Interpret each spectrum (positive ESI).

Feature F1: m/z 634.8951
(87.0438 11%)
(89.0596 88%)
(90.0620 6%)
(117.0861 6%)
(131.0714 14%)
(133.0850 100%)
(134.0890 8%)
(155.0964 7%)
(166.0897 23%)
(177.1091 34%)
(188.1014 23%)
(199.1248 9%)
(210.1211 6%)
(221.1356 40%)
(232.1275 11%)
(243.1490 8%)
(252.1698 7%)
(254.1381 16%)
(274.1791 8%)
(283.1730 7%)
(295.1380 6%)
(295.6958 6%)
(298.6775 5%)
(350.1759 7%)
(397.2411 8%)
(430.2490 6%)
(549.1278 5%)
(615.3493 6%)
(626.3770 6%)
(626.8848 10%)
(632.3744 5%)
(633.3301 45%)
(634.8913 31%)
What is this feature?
Small ions: 89.0596 C4H9O2+, 87.0438 C4H7O2+. Commonly read as 89.0596 (polyethylene glycol unit), though other structures fit. No formula scored well. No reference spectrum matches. Retention time: 219 s.

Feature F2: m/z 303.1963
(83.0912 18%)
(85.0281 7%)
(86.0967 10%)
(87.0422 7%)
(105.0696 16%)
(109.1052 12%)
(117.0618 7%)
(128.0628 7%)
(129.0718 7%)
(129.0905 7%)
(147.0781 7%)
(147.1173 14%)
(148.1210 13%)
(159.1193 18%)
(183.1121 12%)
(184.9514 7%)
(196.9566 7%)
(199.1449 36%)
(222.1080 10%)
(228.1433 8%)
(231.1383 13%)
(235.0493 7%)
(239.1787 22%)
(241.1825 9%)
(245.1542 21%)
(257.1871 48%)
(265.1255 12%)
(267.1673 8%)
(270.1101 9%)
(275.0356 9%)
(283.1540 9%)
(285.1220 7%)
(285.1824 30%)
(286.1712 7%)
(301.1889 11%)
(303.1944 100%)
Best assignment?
Mass differences fit CH2O2 + H2O to 239.1787. Small ions: 105.0696 C8H9+, 86.0967 C5H12N+, 85.0281 C4H5O2+. Commonly read as 86.0967 (leucine or isoleucine immonium), though other structures fit. No formula scored well. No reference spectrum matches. Retention time: 226 s.

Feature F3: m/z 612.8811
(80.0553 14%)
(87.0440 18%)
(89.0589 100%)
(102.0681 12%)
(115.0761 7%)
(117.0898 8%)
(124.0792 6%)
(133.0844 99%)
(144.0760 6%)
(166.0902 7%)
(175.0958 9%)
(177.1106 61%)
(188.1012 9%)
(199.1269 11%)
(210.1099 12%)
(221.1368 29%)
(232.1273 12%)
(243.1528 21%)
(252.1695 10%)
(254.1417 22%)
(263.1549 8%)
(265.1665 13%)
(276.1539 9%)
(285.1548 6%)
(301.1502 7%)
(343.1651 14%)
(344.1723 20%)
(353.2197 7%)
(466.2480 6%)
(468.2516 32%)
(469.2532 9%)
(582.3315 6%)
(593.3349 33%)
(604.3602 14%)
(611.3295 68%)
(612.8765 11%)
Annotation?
Small ions: 89.0589 C4H9O2+, 87.0440 C4H7O2+. Commonly read as 89.0589 (polyethylene glycol unit), though other structures fit. No formula scored well. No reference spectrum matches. Retention time: 217 s.

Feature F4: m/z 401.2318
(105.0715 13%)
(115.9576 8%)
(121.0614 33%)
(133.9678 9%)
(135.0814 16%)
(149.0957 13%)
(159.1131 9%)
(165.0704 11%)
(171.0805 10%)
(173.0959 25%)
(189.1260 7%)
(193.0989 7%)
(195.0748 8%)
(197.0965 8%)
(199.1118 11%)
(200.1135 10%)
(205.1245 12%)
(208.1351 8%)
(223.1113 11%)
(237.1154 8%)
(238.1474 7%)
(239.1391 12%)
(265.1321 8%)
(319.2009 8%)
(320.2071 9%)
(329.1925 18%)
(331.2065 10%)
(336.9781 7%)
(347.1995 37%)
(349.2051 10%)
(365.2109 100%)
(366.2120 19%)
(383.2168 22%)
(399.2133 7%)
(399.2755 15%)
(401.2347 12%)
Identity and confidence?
C24H33O5+; most likely C24H32O5 as [M+H]+. No structure assigned. Class: Steroids and steroid derivatives. Confidence 0.78. Retention time: 228 s.
Peaks:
  149.0957: C10H13O+
  171.0805: C12H11O+
  173.0959: C12H13O+
  189.1260: C13H17O+
  193.0989: C15H13+
  199.1118: C14H15O+
  223.1113: C16H15O+ (C8H18O4 lost)
  347.1995: C24H27O2+ (3 H2O lost)
  365.2109: C24H29O3+ (2 H2O lost)
  401.2347: precursor
Possible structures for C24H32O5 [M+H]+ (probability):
  Marinobufagenin, CC12CCC(O)CC1(O)CCC1C2CCC2(C)C(c3ccc(=O)oc3)CC3OC312 0.25
  12beta-hydroxyresibufogenin, CC12CCC(O)CC1CCC1C2CC(O)C2(C)C(c3ccc(=O)oc3)CC3OC312 0.09
  3,7,12-Trioxo-5beta-chol-1-en-24-oic Acid, CC(CCC(=O)O)C1CCC2C3C(=O)CC4CC(=O)C=CC4(C)C3CC(=O)C12C 0.04
  other 0.62

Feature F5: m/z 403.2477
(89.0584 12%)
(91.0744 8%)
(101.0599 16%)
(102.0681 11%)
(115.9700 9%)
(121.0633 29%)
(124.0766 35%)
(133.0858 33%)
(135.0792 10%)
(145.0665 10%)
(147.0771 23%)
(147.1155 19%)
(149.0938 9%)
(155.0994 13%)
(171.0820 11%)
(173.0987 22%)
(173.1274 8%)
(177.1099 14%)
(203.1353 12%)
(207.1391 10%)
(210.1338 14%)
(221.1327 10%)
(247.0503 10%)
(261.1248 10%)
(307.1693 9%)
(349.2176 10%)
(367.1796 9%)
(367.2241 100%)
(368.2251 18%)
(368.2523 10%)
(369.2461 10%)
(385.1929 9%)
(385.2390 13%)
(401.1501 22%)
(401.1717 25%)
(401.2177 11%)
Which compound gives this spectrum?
Composition C24H35O5+; not identified further. Retention time: 219 s.

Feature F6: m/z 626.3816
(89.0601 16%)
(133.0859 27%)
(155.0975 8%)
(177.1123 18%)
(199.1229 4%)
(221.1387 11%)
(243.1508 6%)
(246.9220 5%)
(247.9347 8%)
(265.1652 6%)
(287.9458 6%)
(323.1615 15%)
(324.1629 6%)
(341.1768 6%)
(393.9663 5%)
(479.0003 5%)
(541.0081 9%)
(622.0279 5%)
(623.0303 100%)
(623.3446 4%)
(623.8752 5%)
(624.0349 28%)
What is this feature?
Small ions: 133.0859 C6H13O3+, 89.0601 C4H9O2+. Commonly read as 133.0859 (polyethylene glycol unit), 89.0601 (polyethylene glycol unit), though other structures fit. No formula scored well. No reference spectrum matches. Retention time: 220 s.

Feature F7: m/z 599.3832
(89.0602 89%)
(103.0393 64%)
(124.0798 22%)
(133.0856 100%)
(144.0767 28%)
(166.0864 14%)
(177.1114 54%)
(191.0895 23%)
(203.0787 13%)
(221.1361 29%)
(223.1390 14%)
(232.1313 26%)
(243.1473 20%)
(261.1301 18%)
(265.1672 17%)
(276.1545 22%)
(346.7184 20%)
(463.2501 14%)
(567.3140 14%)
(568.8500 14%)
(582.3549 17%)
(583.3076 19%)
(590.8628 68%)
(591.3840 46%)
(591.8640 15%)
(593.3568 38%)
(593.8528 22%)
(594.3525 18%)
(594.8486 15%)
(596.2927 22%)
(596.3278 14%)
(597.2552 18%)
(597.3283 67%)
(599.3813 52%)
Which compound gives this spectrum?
Mass differences fit NH3 to 582.3549. Small ions: 166.0864 C9H12NO2+, 133.0856 C6H13O3+, 103.0393 C4H7O3+, 89.0602 C4H9O2+. Commonly read as 133.0856 (polyethylene glycol unit), 89.0602 (polyethylene glycol unit), though other structures fit. No formula scored well. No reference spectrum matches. Retention time: 217 s.

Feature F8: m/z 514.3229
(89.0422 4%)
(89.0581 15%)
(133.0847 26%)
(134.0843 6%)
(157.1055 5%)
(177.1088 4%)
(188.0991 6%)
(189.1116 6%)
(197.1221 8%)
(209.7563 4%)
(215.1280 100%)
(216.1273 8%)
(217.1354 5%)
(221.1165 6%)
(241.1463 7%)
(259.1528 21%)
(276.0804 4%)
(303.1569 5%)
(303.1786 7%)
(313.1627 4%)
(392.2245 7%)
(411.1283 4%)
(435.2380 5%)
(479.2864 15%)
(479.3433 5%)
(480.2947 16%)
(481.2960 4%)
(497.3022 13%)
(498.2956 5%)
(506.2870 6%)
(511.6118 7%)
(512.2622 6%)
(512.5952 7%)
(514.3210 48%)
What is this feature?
C23H48NO11+; most likely C23H44O11 as [M+NH4]+. No structure assigned. A better scan would help confirm this. Confidence 0.85. Retention time: 227 s.
Peaks:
  133.0847: C6H13O3+
  189.1116: C9H17O4+
  215.1280: C11H19O4+
  221.1165: C13H17O3+
  259.1528: C13H23O5+
  514.3210: precursor
Possible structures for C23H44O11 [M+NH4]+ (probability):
  O=C(O)CCCCCCCC(=O)OCCOCCOCCOCCOCCOCCOCCO (in silico) 0.15
  other 0.85

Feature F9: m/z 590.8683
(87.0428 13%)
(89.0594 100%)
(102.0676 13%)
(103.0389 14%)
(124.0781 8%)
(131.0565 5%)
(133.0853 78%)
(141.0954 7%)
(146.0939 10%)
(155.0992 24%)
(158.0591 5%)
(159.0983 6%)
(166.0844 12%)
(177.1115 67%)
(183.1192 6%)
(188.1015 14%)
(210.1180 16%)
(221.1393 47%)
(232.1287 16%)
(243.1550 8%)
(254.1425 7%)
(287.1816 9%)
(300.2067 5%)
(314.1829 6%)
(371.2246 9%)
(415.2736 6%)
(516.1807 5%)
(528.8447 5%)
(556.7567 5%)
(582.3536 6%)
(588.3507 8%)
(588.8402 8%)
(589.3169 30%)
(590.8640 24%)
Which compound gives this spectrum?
Small ions: 103.0389 C4H7O3+, 89.0594 C4H9O2+, 87.0428 C4H7O2+. Commonly read as 89.0594 (polyethylene glycol unit), though other structures fit. No formula scored well. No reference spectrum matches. Retention time: 217 s.

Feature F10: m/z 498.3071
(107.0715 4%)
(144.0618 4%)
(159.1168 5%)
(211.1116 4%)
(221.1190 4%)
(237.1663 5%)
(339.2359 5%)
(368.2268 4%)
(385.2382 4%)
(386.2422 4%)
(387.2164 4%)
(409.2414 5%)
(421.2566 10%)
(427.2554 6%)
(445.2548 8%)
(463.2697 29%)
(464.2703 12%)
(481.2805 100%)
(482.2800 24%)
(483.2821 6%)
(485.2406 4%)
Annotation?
Tentative composition C26H44NO8+. A better scan would help confirm this. Retention time: 232 s.

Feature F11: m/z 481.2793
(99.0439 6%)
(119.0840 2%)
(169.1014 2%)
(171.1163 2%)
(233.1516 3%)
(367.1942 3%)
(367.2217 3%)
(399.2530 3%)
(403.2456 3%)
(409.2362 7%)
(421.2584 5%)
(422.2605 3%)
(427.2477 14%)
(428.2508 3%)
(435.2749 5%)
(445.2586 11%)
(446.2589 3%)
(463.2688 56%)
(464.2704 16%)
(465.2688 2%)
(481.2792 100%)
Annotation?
C26H41O8+; most likely C26H40O8 as [M+H]+. No structure assigned. Confidence 0.80. Retention time: 232 s.
Peaks:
  99.0439: C5H7O2+
  119.0840: C9H11+
  171.1163: C13H15+
  233.1516: C15H21O2+
  399.2530: C25H35O4+ (CH6O4 lost)
  403.2456: C24H35O5+ (C2H6O3 lost)
  409.2362: C26H33O4+ (H8O4 lost)
  421.2584: C24H37O6+ (C2H4O2 lost)
  427.2477: C26H35O5+ (3 H2O lost)
  445.2586: C26H37O6+ (2 H2O lost)
  463.2688: C26H39O7+ (H2O lost)
  481.2792: precursor

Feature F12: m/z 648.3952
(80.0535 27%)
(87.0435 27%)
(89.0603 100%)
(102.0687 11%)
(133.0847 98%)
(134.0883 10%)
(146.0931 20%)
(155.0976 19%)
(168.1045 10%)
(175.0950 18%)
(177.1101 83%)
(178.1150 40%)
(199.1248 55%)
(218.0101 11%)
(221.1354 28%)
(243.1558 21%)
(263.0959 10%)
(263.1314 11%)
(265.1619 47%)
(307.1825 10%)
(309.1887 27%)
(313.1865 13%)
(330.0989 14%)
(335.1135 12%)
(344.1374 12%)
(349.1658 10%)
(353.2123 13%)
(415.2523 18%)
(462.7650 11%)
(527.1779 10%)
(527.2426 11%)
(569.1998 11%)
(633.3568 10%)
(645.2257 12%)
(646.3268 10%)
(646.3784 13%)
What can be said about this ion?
Tentative composition C32H58NO12+. A better scan would help confirm this. Retention time: 222 s.

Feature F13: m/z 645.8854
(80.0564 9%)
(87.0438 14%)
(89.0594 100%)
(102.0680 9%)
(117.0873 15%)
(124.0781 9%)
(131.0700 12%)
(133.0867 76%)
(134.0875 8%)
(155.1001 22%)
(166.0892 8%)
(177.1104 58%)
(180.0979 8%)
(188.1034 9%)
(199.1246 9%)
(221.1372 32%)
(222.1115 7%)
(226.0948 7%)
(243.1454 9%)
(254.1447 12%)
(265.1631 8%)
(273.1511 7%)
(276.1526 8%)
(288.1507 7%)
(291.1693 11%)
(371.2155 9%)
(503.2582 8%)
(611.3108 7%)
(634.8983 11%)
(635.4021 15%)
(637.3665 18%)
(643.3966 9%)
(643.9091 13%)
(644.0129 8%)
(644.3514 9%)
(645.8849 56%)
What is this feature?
Small ions: 131.0700 C6H11O3+, 89.0594 C4H9O2+, 87.0438 C4H7O2+. Commonly read as 89.0594 (polyethylene glycol unit), though other structures fit. No formula scored well. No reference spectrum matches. Retention time: 220 s.

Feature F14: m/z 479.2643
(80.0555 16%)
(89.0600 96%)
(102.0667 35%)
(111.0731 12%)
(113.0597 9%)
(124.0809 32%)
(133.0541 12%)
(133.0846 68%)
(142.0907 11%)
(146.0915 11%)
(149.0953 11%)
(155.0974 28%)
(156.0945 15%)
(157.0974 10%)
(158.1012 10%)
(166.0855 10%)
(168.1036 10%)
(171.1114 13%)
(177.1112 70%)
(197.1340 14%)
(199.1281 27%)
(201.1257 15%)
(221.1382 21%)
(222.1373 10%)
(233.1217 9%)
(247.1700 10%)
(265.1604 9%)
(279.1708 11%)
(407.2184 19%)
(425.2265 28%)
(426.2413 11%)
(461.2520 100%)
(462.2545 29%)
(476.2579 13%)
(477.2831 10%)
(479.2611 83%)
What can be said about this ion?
Tentative composition C26H39O8+. Confidence 0.59. Retention time: 226 s.
Peaks:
  89.0600: C4H9O2+
  113.0597: C6H9O2+
  133.0846: C6H13O3+
  149.0953: C10H13O+
  177.1112: C8H17O4+
  201.1257: C14H17O+
  221.1382: C10H21O5+
  407.2184: C26H31O4+ (H8O4 lost)
  461.2520: C26H37O7+ (H2O lost)
  479.2611: precursor

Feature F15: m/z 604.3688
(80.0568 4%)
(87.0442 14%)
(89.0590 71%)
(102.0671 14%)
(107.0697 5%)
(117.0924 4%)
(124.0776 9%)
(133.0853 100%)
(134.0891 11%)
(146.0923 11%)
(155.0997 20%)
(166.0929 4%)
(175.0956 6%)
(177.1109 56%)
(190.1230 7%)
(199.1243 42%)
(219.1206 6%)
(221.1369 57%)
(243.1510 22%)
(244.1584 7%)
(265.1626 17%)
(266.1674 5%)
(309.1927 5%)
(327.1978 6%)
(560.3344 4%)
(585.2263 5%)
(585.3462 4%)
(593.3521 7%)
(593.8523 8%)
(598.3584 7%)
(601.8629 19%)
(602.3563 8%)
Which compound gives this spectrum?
Tentative composition C30H54NO11+. A better scan would help confirm this. Confidence 0.89. Retention time: 218 s.
Peaks:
  87.0442: C4H7O2+
  89.0590: C4H9O2+
  107.0697: C4H11O3+
  133.0853: C6H13O3+
  175.0956: C8H15O4+
  177.1109: C8H17O4+
  219.1206: C10H19O5+
  221.1369: C10H21O5+
  265.1626: C12H25O6+
  327.1978: C14H31O8+

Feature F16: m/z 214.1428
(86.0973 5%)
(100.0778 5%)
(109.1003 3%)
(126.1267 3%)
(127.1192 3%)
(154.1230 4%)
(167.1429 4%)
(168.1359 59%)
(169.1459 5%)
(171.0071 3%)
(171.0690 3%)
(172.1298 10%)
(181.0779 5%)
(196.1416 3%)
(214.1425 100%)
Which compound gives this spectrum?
Composition C11H20NO3+; not identified further. A better scan would help confirm this. Retention time: 220 s.

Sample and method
Source: Homo sapiens
Instrument: maXis
Study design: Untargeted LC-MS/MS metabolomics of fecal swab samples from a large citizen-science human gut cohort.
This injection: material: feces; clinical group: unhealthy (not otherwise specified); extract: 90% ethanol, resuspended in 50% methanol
Project: AmericanGut3K dataset
Accession: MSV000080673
